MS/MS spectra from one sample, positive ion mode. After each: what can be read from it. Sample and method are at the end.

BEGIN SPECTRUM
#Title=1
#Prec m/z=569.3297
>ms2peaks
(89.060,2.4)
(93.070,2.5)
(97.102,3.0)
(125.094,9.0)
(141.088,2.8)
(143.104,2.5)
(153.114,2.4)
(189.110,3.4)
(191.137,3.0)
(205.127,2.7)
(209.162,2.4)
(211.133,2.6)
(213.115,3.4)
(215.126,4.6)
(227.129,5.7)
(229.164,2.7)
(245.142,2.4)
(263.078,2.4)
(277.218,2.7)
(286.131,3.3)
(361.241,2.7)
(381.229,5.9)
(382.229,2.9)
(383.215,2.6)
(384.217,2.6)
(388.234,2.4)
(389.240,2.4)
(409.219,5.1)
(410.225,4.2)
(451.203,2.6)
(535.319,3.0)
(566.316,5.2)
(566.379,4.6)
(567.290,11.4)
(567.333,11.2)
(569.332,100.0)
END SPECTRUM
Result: Ion formula probably C30H49O10+. This scan alone may not settle the call. Eluted at 294 s.

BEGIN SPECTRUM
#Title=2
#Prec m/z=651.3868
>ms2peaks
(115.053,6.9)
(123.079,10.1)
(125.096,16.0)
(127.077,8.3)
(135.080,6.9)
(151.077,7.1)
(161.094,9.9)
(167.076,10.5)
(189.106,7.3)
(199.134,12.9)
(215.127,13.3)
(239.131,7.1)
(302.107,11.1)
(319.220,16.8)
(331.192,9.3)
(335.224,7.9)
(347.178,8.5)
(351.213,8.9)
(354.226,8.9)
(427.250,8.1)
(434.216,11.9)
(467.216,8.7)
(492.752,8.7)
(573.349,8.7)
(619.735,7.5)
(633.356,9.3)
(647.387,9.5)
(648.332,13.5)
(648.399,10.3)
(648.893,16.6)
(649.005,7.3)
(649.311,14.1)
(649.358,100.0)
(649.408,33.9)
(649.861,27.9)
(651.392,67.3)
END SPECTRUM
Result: Fragments with one fitting formula: 135.080 C9H11O+, 125.096 C8H13O+. No confident formula. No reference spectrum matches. Eluted at 292 s.

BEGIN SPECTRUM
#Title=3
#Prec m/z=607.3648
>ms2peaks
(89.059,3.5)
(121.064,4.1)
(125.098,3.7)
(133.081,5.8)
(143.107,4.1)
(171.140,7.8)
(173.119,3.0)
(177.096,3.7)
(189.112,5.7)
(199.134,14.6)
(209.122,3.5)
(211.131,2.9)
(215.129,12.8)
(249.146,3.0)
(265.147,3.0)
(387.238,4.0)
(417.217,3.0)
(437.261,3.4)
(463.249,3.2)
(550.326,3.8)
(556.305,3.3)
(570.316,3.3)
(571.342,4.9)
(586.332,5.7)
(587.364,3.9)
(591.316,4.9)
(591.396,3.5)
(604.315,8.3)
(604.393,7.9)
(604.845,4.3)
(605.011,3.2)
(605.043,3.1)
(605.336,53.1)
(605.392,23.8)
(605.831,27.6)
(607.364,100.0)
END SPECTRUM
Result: Ion formula probably C28H56NaO12+. Another ion of the same compound would help confirm this. Eluted at 290 s.

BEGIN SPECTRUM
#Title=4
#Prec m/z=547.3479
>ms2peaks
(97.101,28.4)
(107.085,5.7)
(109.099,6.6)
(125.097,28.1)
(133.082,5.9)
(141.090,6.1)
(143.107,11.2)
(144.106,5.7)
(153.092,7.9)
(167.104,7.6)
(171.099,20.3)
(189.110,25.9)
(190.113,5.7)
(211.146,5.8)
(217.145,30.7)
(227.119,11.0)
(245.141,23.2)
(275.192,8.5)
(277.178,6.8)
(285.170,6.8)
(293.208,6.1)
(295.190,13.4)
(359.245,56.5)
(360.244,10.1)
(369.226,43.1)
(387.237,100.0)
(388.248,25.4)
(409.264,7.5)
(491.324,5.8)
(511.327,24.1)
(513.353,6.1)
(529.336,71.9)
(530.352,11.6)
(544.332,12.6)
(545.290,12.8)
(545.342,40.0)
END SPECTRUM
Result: The ion is C28H51O10+. This scan alone may not settle the call. Eluted at 294 s.

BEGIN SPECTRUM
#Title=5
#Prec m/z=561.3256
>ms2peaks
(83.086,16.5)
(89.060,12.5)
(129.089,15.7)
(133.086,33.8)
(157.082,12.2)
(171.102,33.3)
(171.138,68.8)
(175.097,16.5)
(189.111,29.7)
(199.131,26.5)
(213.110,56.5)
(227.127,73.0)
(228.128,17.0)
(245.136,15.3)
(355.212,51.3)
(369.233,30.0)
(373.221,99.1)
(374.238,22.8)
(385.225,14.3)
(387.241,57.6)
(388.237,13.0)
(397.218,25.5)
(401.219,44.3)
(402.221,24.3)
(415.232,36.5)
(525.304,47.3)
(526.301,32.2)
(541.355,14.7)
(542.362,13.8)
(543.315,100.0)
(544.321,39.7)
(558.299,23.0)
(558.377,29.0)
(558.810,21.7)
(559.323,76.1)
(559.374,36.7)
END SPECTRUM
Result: Likely formula C28H48O11 ([M+H]+, ion C28H49O11+). Eluted at 289 s.

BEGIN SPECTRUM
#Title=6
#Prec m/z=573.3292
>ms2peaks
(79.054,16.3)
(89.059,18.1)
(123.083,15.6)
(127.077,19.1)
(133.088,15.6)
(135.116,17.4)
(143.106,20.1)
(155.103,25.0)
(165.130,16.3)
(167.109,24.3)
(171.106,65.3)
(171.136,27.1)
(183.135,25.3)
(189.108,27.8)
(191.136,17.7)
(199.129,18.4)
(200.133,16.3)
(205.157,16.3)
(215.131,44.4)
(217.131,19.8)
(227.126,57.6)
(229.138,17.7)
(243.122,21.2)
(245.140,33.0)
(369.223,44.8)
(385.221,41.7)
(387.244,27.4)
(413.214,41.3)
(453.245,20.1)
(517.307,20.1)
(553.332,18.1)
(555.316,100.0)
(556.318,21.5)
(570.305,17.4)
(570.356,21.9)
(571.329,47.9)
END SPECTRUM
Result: Mass differences fit H2O to 555.316. Fragments with one fitting formula: 143.106 C8H15O2+, 89.059 C4H9O2+, 79.054 C6H7+. No confident formula. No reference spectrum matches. Eluted at 290 s.

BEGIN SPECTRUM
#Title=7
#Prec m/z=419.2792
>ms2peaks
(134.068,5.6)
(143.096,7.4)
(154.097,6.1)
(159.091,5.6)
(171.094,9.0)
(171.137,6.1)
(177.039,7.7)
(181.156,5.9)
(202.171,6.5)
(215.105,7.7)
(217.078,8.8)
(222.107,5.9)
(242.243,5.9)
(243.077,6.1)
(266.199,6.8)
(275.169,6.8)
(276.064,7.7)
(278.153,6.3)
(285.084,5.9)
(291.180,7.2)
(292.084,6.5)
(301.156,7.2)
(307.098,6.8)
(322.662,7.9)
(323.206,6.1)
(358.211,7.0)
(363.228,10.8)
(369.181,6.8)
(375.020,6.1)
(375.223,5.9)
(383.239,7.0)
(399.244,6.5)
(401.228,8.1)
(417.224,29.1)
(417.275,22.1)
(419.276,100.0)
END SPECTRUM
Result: Fragments with one fitting formula: 171.137 C10H19O2+, 159.091 C10H11N2+, 154.097 C7H12N3O+. No confident formula. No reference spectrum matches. Eluted at 291 s.

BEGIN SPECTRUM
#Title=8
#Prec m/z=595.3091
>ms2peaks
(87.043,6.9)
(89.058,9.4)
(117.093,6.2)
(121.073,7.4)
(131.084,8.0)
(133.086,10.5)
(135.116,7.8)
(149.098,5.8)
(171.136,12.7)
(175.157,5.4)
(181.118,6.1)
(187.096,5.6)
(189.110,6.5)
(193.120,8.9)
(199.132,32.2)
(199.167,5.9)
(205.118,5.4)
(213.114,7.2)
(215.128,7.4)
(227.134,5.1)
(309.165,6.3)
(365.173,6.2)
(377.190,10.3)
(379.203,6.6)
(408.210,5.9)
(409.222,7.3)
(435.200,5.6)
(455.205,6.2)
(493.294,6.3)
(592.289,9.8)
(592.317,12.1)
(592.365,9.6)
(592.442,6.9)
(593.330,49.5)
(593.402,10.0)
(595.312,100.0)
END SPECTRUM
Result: Fragments with one fitting formula: 135.116 C10H15+, 87.043 C4H7O2+. No confident formula. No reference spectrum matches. Eluted at 290 s.
